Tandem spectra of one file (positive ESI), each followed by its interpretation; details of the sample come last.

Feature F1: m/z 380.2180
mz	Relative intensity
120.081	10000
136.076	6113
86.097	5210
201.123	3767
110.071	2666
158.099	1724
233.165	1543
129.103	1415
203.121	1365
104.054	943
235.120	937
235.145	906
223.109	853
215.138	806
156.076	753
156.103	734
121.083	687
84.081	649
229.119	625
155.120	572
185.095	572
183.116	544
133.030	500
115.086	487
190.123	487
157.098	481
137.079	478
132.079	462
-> [M+H]+ of C19H29N3O5; a weak lead is Leu-Phe-Thr, CC(C)CC(N)C(=O)NC(Cc1ccccc1)C(=O)NC(C(=O)O)C(C)O or something close to it. Confidence 0.52. RT = 214 s.
Peak formulas, by exact mass: 84.081 C5H10N+ | 86.097 C5H12N+ | 110.071 C5H8N3+ | 120.081 C8H10N+ | 129.103 C6H13N2O+ | 136.076 C8H10NO+ | 156.076 C6H10N3O2+ | 156.103 C8H14NO2+ | 157.098 C7H13N2O2+ | 190.123 C12H16NO+ (loss of C7H14N2O4) | 201.123 C9H17N2O3+ (loss of C10H13NO2) | 215.138 C10H19N2O3+ (loss of C9H11NO2) | 223.109 C11H15N2O3+ (loss of C8H15NO2) | 229.119 C10H17N2O4+ (loss of C9H13NO) | 233.165 C14H21N2O+ (loss of C5H9NO4) | 235.145 C13H19N2O2+ (loss of C6H11NO3)
Ranked candidates for C19H29N3O5 [M+H]+: 14% Leu-Phe-Thr, CC(C)CC(N)C(=O)NC(Cc1ccccc1)C(=O)NC(C(=O)O)C(C)O | 4% Leu-Thr-Phe, CC(C)CC(N)C(=O)NC(C(=O)NC(Cc1ccccc1)C(=O)O)C(C)O | 3% Ile-Phe-Thr, CCC(C)C(N)C(=O)NC(Cc1ccccc1)C(=O)NC(C(=O)O)C(C)O | 79% not listed

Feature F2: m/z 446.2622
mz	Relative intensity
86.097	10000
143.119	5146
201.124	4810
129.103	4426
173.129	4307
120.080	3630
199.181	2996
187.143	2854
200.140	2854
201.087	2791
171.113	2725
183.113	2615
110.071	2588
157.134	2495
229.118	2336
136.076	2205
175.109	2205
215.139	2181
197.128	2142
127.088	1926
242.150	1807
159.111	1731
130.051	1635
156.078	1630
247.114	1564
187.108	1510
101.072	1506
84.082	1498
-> Small ions: 173.129 C8H17N2O2+, 157.134 C8H17N2O+, 143.119 C7H15N2O+, 136.076 C8H10NO+, 130.051 C5H8NO3+, 129.103 C6H13N2O+, 127.088 C6H11N2O+, 120.080 C8H10N+, 110.071 C5H8N3+, 101.072 C4H9N2O+, 86.097 C5H12N+. Possible markers: 136.076 (tyrosine immonium), 120.080 (phenylalanine immonium), 110.071 (histidine immonium). No confident formula. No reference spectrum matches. RT = 214 s

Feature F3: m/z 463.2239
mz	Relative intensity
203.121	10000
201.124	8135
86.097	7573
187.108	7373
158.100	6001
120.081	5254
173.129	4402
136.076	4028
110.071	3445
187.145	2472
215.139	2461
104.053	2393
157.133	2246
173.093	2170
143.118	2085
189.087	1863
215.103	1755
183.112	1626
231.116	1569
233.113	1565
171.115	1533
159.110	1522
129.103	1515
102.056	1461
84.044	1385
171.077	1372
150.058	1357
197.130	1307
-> Small ions: 171.077 C7H11N2O3+, 143.118 C7H15N2O+, 129.103 C6H13N2O+, 120.081 C8H10N+, 110.071 C5H8N3+, 102.056 C4H8NO2+, 86.097 C5H12N+, 84.044 C4H6NO+. Possible markers: 120.081 (phenylalanine immonium), 110.071 (histidine immonium), 86.097 (leucine or isoleucine immonium). No confident formula. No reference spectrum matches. RT = 216 s

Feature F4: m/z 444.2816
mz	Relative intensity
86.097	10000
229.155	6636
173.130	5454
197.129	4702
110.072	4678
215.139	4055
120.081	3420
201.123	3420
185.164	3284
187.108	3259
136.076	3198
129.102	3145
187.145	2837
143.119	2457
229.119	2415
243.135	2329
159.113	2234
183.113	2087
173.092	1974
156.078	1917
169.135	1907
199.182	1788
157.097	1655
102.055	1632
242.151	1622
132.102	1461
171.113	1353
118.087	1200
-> Ion C20H38N5O6+, likely [M+H]+ of C20H37N5O6; structure open. This scan alone may not settle the call. Confidence 0.72. RT = 217 s.
Peak formulas, by exact mass: 86.097 C5H12N+ | 102.055 C4H8NO2+ | 110.072 C5H8N3+ | 118.087 C5H12NO2+ | 120.081 C8H10N+ | 129.102 C6H13N2O+ | 132.102 C6H14NO2+ | 136.076 C8H10NO+ | 143.119 C7H15N2O+ | 156.078 C6H10N3O2+ | 157.097 C7H13N2O2+ | 159.113 C7H15N2O2+ | 169.135 C9H17N2O+ | 171.113 C8H15N2O2+ | 173.092 C7H13N2O3+ | 173.130 C8H17N2O2+ | 183.113 C9H15N2O2+ | 187.108 C8H15N2O3+ | 187.145 C9H19N2O2+ | 197.129 C10H17N2O2+ | 199.182 C11H23N2O+ | 201.123 C9H17N2O3+ | 215.139 C10H19N2O3+ | 229.119 C10H17N2O4+ | 229.155 C11H21N2O3+ | 242.151 C11H20N3O3+ | 243.135 C11H19N2O4+

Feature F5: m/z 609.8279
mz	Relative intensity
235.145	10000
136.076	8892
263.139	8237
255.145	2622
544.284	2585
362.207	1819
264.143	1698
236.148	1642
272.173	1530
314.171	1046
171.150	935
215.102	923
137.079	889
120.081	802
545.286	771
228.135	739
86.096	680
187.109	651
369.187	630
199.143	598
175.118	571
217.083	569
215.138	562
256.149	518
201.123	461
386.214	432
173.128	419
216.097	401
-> Small ions: 171.150 C9H19N2O+, 120.081 C8H10N+, 86.096 C5H12N+. No confident formula. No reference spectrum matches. RT = 218 s

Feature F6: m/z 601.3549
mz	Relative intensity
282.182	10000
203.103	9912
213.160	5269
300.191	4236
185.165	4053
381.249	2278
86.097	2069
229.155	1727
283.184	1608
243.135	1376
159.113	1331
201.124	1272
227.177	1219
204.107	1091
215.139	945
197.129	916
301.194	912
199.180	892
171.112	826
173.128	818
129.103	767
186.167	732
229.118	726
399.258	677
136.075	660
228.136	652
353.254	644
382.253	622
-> Ion formula probably C27H49N6O9+. Confidence 0.57. RT = 219 s.
Peak formulas, by exact mass: 86.097 C5H12N+ | 129.103 C6H13N2O+ | 136.075 C8H10NO+ | 159.113 C7H15N2O2+ | 185.165 C10H21N2O+ | 197.129 C10H17N2O2+ | 199.180 C11H23N2O+ | 201.124 C9H17N2O3+ | 203.103 C8H15N2O4+ | 213.160 C11H21N2O2+ | 215.139 C10H19N2O3+ | 228.136 C10H18N3O3+ | 229.118 C10H17N2O4+ | 229.155 C11H21N2O3+ | 282.182 C14H24N3O3+ | 300.191 C14H26N3O4+

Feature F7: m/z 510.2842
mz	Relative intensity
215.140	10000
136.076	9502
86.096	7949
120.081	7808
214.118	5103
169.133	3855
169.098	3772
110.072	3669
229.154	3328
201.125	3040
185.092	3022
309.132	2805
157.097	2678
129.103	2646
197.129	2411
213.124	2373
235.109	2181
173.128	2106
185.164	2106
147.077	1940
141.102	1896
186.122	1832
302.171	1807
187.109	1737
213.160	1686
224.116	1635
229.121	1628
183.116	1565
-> Small ions: 169.098 C8H13N2O2+, 129.103 C6H13N2O+, 120.081 C8H10N+, 86.096 C5H12N+. Possible markers: 120.081 (phenylalanine immonium), 86.096 (leucine or isoleucine immonium). No confident formula. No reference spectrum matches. RT = 224 s

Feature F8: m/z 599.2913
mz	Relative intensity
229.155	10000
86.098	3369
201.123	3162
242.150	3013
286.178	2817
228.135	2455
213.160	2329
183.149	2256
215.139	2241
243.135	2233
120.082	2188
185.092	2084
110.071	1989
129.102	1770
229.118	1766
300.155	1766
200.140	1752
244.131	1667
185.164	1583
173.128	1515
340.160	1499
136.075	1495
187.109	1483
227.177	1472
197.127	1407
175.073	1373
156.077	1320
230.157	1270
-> Small ions: 156.077 C6H10N3O2+, 110.071 C5H8N3+. Possible markers: 110.071 (histidine immonium). No confident formula. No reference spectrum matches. RT = 224 s

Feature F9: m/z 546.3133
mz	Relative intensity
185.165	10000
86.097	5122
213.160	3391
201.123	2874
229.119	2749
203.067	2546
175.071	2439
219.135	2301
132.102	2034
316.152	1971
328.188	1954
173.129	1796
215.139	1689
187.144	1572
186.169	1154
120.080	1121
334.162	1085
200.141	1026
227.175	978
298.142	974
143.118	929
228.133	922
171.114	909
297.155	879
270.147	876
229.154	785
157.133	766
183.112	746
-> Small ions: 86.097 C5H12N+. Possible markers: 86.097 (leucine or isoleucine immonium). No confident formula. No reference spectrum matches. RT = 226 s

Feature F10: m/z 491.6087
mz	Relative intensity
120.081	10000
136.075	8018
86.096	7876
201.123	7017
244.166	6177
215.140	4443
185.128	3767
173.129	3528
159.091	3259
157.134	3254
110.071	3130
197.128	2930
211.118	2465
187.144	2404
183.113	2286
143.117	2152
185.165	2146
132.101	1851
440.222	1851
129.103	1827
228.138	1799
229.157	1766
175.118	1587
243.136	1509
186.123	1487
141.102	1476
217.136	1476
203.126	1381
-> Small ions: 159.091 C10H11N2+, 157.134 C8H17N2O+, 129.103 C6H13N2O+, 120.081 C8H10N+, 110.071 C5H8N3+, 86.096 C5H12N+. Possible markers: 159.091 (tryptophan immonium), 120.081 (phenylalanine immonium), 110.071 (histidine immonium). No confident formula. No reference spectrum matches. RT = 230 s

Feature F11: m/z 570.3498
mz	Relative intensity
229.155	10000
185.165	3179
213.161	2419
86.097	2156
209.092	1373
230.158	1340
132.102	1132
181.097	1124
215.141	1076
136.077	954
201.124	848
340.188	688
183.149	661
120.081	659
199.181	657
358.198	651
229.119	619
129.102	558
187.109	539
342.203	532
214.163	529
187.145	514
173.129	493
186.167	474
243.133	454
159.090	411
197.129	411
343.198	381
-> Small ions: 136.077 C8H10NO+, 120.081 C8H10N+, 86.097 C5H12N+. Possible markers: 86.097 (leucine or isoleucine immonium). No confident formula. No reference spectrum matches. RT = 232 s

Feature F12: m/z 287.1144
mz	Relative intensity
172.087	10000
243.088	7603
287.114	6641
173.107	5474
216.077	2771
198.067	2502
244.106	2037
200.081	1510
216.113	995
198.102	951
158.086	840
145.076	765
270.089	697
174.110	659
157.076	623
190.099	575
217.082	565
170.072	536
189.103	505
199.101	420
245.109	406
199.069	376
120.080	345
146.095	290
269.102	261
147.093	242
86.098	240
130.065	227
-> [M+H]+ of C14H14N4O3, probably 10-(2-hydroxyethyl)-7,8-dimethylbenzo[g]pteridine-2,4-dione, Cc1cc2nc3c(=O)[nH]c(=O)nc-3n(CCO)c2cc1C. Confidence 0.77. RT = 233 s.
Peak formulas, by exact mass: 145.076 C9H9N2+ (loss of C5H6N2O3) | 157.076 C10H9N2+ (loss of C4H6N2O3) | 170.072 C10H8N3+ (loss of C4H7NO3) | 172.087 C10H10N3+ (loss of C4H5NO3) | 173.107 C11H13N2+ (loss of C3H2N2O3) | 189.103 C11H13N2O+ (loss of C3H2N2O2) | 198.067 C11H8N3O+ (loss of C3H7NO2) | 198.102 C12H12N3+ (loss of C2H3NO3) | 216.077 C11H10N3O2+ (loss of C3H5NO) | 216.113 C12H14N3O+ (loss of C2HNO2) | 243.088 C12H11N4O2+ (loss of C2H4O) | 270.089 C14H12N3O3+ (loss of NH3) | 287.114 precursor
Ranked candidates for C14H14N4O3 [M+H]+: 77% 10-(2-hydroxyethyl)-7,8-dimethylbenzo[g]pteridine-2,4-dione, Cc1cc2nc3c(=O)[nH]c(=O)nc-3n(CCO)c2cc1C | 23% not listed

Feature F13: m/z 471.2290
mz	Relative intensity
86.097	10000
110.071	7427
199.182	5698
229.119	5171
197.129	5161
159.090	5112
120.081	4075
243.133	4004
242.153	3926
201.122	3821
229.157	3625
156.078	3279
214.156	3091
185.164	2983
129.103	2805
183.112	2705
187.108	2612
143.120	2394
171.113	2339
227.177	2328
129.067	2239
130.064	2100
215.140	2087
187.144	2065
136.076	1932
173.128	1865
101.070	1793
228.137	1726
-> Small ions: 129.103 C6H13N2O+, 120.081 C8H10N+, 110.071 C5H8N3+, 86.097 C5H12N+. Possible markers: 120.081 (phenylalanine immonium), 110.071 (histidine immonium), 86.097 (leucine or isoleucine immonium). No confident formula. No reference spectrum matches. RT = 233 s

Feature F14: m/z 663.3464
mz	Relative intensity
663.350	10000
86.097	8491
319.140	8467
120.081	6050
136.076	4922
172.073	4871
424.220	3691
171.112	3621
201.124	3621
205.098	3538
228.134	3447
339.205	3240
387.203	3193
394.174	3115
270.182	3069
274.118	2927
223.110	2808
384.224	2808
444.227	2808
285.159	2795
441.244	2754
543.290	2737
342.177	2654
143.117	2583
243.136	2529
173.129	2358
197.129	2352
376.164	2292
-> Small ions: 120.081 C8H10N+, 86.097 C5H12N+. Possible markers: 120.081 (phenylalanine immonium), 86.097 (leucine or isoleucine immonium). No confident formula. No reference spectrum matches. RT = 235 s

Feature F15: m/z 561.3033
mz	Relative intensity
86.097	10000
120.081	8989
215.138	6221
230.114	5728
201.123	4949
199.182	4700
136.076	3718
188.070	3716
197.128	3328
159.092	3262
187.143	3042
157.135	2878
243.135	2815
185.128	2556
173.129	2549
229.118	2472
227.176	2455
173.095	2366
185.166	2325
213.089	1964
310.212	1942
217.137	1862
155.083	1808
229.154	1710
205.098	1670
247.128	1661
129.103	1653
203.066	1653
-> Small ions: 159.092 C10H11N2+, 136.076 C8H10NO+, 129.103 C6H13N2O+, 120.081 C8H10N+, 86.097 C5H12N+. Possible markers: 159.092 (tryptophan immonium), 136.076 (tyrosine immonium), 120.081 (phenylalanine immonium). No confident formula. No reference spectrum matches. RT = 235 s

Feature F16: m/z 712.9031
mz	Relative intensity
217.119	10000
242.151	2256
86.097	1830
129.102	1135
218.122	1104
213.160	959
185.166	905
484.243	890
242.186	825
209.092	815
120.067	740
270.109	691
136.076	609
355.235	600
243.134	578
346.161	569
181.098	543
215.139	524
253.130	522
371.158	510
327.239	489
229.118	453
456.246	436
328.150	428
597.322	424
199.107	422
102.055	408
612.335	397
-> Small ions: 120.067 C4H10NO3+, 86.097 C5H12N+. Possible markers: 86.097 (leucine or isoleucine immonium). No confident formula. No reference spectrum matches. RT = 236 s

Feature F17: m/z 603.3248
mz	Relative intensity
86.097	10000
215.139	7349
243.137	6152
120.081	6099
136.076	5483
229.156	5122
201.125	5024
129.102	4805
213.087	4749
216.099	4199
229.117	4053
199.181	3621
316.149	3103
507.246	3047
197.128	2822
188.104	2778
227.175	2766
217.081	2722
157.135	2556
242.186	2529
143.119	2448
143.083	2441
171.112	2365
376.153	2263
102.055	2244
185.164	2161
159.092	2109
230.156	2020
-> Small ions: 159.092 C10H11N2+, 136.076 C8H10NO+, 120.081 C8H10N+, 102.055 C4H8NO2+, 86.097 C5H12N+. Possible markers: 159.092 (tryptophan immonium), 136.076 (tyrosine immonium), 120.081 (phenylalanine immonium). No confident formula. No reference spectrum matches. RT = 237 s

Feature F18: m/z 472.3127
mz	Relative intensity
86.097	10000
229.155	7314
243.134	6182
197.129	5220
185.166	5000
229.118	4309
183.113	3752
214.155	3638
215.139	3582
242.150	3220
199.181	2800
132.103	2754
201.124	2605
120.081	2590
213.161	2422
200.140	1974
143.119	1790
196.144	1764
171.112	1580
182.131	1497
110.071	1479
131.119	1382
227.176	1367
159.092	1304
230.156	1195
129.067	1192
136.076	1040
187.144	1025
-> Ion C22H42N5O6+, likely [M+H]+ of C22H41N5O6; structure open. This scan alone may not settle the call. Confidence 0.77. RT = 237 s.
Peak formulas, by exact mass: 86.097 C5H12N+ | 110.071 C5H8N3+ | 120.081 C8H10N+ | 129.067 C5H9N2O2+ | 132.103 C6H14NO2+ | 136.076 C8H10NO+ | 143.119 C7H15N2O+ | 159.092 C10H11N2+ | 183.113 C9H15N2O2+ | 185.166 C10H21N2O+ | 187.144 C9H19N2O2+ | 196.144 C10H18N3O+ | 197.129 C10H17N2O2+ | 199.181 C11H23N2O+ | 200.140 C9H18N3O2+ | 201.124 C9H17N2O3+ | 213.161 C11H21N2O2+ | 214.155 C10H20N3O2+ | 215.139 C10H19N2O3+ | 227.176 C12H23N2O2+ | 229.118 C10H17N2O4+ | 229.155 C11H21N2O3+ | 242.150 C11H20N3O3+ | 243.134 C11H19N2O4+

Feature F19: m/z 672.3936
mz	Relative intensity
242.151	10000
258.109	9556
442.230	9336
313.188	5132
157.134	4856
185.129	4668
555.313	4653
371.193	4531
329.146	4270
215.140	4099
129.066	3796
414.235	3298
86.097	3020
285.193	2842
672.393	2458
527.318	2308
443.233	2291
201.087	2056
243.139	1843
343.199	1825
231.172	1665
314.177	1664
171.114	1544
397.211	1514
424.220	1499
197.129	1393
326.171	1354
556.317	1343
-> Small ions: 129.066 C5H9N2O2+, 86.097 C5H12N+. Possible markers: 86.097 (leucine or isoleucine immonium). No confident formula. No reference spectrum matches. RT = 238 s

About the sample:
Organism or sample type: Kyphosus
Acquired on: maXis
Study design: Untargeted LC-MS/MS of digesta from gut subsections of Kyphosus fish (stomach, midgut, hindgut, pyloric caeca) to describe how gut metabolomes change along the gastrointestinal tract. The design is observational, with five fish sampled at several gut positions, paired with 16S microbiota profiling.
This injection: material: gut digesta; method: polar C18, ESI positive, DDA, maXis HD; gut section: hindgut 2; extract: 50% MeOH/H2O
Project: Fishgut Samples from Kona June 2019
